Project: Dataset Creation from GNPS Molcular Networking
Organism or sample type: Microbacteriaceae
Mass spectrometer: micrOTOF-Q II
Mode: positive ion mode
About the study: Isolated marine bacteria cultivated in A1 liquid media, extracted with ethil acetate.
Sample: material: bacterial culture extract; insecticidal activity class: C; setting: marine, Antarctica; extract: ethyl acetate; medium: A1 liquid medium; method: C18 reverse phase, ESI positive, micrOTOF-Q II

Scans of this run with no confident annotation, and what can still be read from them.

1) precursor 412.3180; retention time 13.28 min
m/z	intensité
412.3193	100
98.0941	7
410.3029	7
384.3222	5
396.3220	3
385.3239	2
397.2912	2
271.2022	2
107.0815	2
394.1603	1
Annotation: No annotation.

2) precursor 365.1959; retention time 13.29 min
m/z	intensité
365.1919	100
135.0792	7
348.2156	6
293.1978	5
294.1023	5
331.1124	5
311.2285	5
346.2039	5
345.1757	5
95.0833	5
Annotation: Tentative composition C20H29O6+.

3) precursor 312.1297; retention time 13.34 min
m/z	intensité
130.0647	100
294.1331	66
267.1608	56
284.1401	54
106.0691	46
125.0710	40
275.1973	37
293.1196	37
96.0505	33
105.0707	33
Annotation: Fragments with one fitting formula: 130.0647 C9H8N+, 125.0710 C6H9N2O+. Possible markers: 130.0647 (indole methylene).

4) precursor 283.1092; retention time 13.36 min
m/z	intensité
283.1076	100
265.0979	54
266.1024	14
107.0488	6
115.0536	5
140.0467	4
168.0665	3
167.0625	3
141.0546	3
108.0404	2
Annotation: Formula candidates: C14H20O4P+ (49% of fragment height); C13H16FN2O4+ (69% of fragment height). If right, neutral C14H19O4P, [M+H]+. If C14H20O4P+: fragments: 265.0979 C14H18O3P+, 115.0536 C9H7+, 107.0488 C7H7O+. Losses from the precursor: H2O to 265.0979.

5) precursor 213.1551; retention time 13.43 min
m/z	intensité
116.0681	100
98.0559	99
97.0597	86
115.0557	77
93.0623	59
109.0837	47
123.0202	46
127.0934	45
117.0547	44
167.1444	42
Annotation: Unassigned.

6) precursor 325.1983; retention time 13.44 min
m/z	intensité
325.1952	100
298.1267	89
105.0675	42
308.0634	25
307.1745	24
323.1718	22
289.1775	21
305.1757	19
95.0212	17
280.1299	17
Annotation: Unknown.

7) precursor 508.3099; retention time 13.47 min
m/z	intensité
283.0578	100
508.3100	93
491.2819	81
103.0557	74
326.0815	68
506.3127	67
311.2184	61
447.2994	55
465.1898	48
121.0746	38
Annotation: Losses from the precursor: NH3 to 491.2819. Fragments with one fitting formula: 121.0746 C7H9N2+.

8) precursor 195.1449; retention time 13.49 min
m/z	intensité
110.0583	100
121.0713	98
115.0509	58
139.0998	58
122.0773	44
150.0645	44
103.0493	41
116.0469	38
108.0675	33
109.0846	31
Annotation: Unassigned.
